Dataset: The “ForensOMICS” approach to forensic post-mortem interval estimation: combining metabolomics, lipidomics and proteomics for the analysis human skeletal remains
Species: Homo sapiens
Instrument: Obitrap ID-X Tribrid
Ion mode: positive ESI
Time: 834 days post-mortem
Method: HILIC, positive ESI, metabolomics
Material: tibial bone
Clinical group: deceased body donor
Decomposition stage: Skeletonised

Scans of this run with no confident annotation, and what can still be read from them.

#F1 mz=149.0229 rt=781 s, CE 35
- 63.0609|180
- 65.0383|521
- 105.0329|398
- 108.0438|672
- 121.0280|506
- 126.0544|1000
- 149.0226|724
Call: Ion formula C8H5O3+; adduct and structure open. The spectrum may be mixed.

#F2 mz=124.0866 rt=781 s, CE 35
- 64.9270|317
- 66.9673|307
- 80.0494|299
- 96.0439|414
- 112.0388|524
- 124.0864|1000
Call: Ion formula C6H10N3+; adduct and structure open. A better scan would help confirm this. The spectrum may be mixed.

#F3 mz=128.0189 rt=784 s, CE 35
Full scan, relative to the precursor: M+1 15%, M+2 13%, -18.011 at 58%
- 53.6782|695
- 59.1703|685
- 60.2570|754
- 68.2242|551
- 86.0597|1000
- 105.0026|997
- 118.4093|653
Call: Likely magnesium adduct ion: MgC3H6NO3+. A better scan would help confirm this.

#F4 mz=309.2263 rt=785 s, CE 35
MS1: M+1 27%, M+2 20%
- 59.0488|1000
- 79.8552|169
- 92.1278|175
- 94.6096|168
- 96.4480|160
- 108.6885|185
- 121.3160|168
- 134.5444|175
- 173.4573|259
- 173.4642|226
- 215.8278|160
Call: Best ion formula, uncertain: C15H33O6+. Much of the strong signal is not assigned to this ion.

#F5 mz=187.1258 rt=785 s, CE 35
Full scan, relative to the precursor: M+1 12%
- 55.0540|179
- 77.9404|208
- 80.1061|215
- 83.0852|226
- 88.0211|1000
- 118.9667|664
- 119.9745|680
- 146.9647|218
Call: [M+H]+ of C9H18N2S; a weak lead is 3-cyclohexyl-1,1-dimethylthiourea, CN(C)C(=S)NC1CCCCC1 or something close to it. Much of the strong signal is not assigned to this ion.

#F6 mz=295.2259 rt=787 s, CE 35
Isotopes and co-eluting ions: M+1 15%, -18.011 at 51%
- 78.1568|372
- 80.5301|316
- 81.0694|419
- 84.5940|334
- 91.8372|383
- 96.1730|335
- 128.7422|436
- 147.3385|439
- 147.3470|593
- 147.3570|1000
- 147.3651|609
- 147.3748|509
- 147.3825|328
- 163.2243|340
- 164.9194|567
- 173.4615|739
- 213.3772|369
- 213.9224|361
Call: Ion formula C18H31O3+; adduct and structure open. A better scan would help confirm this. Much of the strong signal is not assigned to this ion.

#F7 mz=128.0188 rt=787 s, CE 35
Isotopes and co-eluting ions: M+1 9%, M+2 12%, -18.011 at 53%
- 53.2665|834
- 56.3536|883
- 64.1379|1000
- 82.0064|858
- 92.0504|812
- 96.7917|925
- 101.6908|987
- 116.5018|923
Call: Likely magnesium adduct ion: MgC3H6NO3+. A better scan would help confirm this.

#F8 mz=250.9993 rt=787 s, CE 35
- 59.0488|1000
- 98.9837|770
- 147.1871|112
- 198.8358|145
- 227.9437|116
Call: [M+H]+ of C6H13Cl2O4P; best candidate, uncertain: Bis-(1-chloro-2-propyl) phosphate, CC(CCl)OP(=O)(O)OC(C)CCl. The spectrum may be mixed.
Ranked candidates for C6H13Cl2O4P [M+H]+: 0.52 Bis-(1-chloro-2-propyl) phosphate, CC(CCl)OP(=O)(O)OC(C)CCl; 0.48 none of these
Annotated peaks: 59.0488: C3H7O+ (C3H7Cl2O3P lost)
